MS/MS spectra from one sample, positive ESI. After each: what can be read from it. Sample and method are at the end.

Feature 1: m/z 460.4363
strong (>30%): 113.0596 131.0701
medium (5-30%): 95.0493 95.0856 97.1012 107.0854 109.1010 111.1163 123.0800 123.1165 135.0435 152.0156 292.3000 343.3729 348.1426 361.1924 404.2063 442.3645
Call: Tentative formulas, best first: C27H58NO4+ (68% of fragment height). By mass alone: 123.1165 C9H15+, 111.1163 C8H15+, 109.1010 C8H13+, 107.0854 C8H11+, 97.1012 C7H13+, 95.0856 C7H11+. Eluted at 42.9 min.

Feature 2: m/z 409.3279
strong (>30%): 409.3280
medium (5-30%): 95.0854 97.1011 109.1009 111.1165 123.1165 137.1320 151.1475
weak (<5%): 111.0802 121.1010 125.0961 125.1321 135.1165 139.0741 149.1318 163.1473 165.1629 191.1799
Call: Tentative formulas, best first: C25H45O4+ (97% of fragment height). By mass alone: 151.1475 C11H19+, 149.1318 C11H17+, 137.1320 C10H17+, 135.1165 C10H15+, 125.1321 C9H17+, 123.1165 C9H15+, 121.1010 C9H13+, 111.1165 C8H15+, 109.1009 C8H13+, 97.1011 C7H13+, 95.0854 C7H11+. Eluted at 42.1 min.

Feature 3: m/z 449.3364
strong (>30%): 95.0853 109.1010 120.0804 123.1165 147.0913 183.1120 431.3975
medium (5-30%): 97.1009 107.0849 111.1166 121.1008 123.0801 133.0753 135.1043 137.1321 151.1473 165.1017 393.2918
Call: Tentative formulas, best first: C26H45N2O4+ (93% of fragment height). If right, neutral C26H44N2O4, [M+H]+. If C26H45N2O4+: peaks explained: 183.1120 C9H15N2O2+, 165.1017 C9H13N2O+, 151.1473 C11H19+, 147.0913 C9H11N2+, 137.1321 C10H17+, 133.0753 C8H9N2+, 123.1165 C9H15+, 123.0801 C8H11O+, 121.1008 C9H13+, 120.0804 C8H10N+, 111.1166 C8H15+, 109.1010 C8H13+, 107.0849 C8H11+, 97.1009 C7H13+, 95.0853 C7H11+. Eluted at 42.3 min.

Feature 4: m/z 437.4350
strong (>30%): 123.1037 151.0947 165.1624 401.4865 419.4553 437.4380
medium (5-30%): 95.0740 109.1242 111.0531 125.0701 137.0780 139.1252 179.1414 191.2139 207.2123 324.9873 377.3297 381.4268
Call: Ion formula C29H57O2+; adduct and structure open. A better scan would help confirm this. Much of the strong signal is not assigned to this ion. Eluted at 42.7 min.

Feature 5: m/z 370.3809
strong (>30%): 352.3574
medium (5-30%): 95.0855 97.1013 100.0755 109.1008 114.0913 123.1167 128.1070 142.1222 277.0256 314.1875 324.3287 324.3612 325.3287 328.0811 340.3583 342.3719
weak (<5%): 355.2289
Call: By mass alone: 123.1167 C9H15+, 109.1008 C8H13+, 97.1013 C7H13+, 95.0855 C7H11+. Eluted at 42.7 min.

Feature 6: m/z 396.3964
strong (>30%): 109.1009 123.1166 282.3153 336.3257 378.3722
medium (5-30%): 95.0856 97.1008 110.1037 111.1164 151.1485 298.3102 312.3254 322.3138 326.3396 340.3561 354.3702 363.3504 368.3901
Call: By mass alone: 151.1485 C11H19+, 123.1166 C9H15+, 111.1164 C8H15+, 109.1009 C8H13+, 97.1008 C7H13+, 95.0856 C7H11+. Eluted at 42.6 min.

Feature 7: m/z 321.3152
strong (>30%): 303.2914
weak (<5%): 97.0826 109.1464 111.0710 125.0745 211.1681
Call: Ion formula C22H41O+; adduct and structure open. A better scan would help confirm this. Much of the strong signal is not assigned to this ion. Eluted at 42.8 min.

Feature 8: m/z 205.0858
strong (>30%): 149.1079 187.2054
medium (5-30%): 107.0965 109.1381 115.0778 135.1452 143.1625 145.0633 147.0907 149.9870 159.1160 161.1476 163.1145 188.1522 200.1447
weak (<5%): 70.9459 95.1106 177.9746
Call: Ion formula C12H13O3+; adduct and structure open. A better scan would help confirm this. Much of the strong signal is not assigned to this ion. Eluted at 43.2 min.

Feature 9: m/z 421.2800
strong (>30%): 421.2844 [C27H37N2O2+ precursor]
medium (5-30%): 308.1513 [C19H20N2O2+•] 309.1591 [C19H21N2O2+] 350.1982 [C22H26N2O2+•]
weak (<5%): 109.1010 [C8H13+] 123.1167 155.0099 239.0811 [C14H11N2O2+] 251.0806 [C15H11N2O2+] 321.1589 [C20H21N2O2+] 322.1624 351.2058 [C22H27N2O2+] 363.2047 [C23H27N2O2+] 364.2089 403.2736 [C27H35N2O+]
Call: Likely formula C27H36N2O2 ([M+H]+, ion C27H37N2O2+). Estimated probability 0.80. Eluted at 42.5 min.
Ranked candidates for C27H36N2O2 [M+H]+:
- 0.16 CCCCCCCCNc1ccc(NCCCCC)c2c1C(=O)c1ccccc1C2=O (in silico)
- 0.12 CCCCC(CC)CNc1ccc(NCCC(C)C)c2c1C(=O)c1ccccc1C2=O
- 0.72 other

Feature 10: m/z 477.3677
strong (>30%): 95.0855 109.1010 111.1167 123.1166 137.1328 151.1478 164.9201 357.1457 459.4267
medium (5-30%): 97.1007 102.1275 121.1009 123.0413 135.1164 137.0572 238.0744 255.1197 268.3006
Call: By mass alone: 151.1478 C11H19+, 137.1328 C10H17+, 135.1164 C10H15+, 123.1166 C9H15+, 121.1009 C9H13+, 111.1167 C8H15+, 109.1010 C8H13+, 102.1275 C6H16N+, 97.1007 C7H13+, 95.0855 C7H11+. Eluted at 42.3 min.

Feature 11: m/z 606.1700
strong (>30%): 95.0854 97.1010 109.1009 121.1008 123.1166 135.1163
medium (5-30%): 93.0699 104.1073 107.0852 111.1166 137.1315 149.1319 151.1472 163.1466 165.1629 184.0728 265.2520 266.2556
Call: By mass alone: 149.1319 C11H17+, 135.1163 C10H15+, 123.1166 C9H15+, 121.1008 C9H13+, 111.1166 C8H15+, 109.1009 C8H13+, 107.0852 C8H11+, 104.1073 C5H14NO+, 97.1010 C7H13+, 95.0854 C7H11+, 93.0699 C7H9+. Eluted at 43.0 min.

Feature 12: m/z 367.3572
strong (>30%): 95.0854 [C7H11+] 97.1011 [C7H13+] 99.0802 [C6H11O+] 109.1009 [C8H13+] 111.1167 [C8H15+] 117.0543 121.1007 [C9H13+] 123.1165 [C9H15+] 135.1167 [C10H15+] 137.1317 [C10H17+] 325.3074 [C21H41O2+] 349.3479 [C24H45O+]
medium (5-30%): 91.0543 [C7H7+] 125.1319 [C9H17+] 139.1114 [C9H15O+] 149.1324 [C11H17+] 151.1479 [C11H19+] 322.3080
Call: A weak lead: FA 24:1, C24H46O2, [M+H]+. Estimated probability 0.60. Eluted at 43.2 min.

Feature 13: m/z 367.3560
strong (>30%): 95.0854 [C7H11+] 97.1010 [C7H13+] 109.1010 [C8H13+] 111.0805 [C7H11O+] 111.1166 [C8H15+] 121.1011 [C9H13+] 123.1166 [C9H15+] 125.1319 [C9H17+] 135.1170 [C10H15+] 137.1319 [C10H17+] 295.3108 335.3404 349.3449 [C24H45O+]
medium (5-30%): 111.0916 149.1327 [C11H17+] 309.2938 322.3109 349.2171
Call: Likely formula C24H46O2 ([M+H]+, ion C24H47O2+). Estimated probability 0.80. Eluted at 42.2 min.

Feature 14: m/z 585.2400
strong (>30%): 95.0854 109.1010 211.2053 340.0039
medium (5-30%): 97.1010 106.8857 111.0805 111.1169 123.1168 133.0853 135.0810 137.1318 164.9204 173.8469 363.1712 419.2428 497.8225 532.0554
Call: By mass alone: 137.1318 C10H17+, 135.0810 C9H11O+, 123.1168 C9H15+, 111.1169 C8H15+, 109.1010 C8H13+, 97.1010 C7H13+, 95.0854 C7H11+. Eluted at 42.5 min.

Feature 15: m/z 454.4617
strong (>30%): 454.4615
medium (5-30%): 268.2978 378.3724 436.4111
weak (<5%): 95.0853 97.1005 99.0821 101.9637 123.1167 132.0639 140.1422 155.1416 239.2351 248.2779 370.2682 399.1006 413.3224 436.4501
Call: Ion formula probably C29H60NO2+. A better scan would help confirm this. Eluted at 42.8 min.

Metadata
Species: Homo sapiens
Mass spectrometer: LTQ Orbitrap Velos
Preparation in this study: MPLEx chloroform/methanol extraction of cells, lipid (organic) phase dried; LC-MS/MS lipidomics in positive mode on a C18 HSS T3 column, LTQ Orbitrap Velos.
Material: primary lung fibroblasts
Treatment: icMERS-CoV infection
Method: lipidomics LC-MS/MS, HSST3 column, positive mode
Time: 12 h
Dataset: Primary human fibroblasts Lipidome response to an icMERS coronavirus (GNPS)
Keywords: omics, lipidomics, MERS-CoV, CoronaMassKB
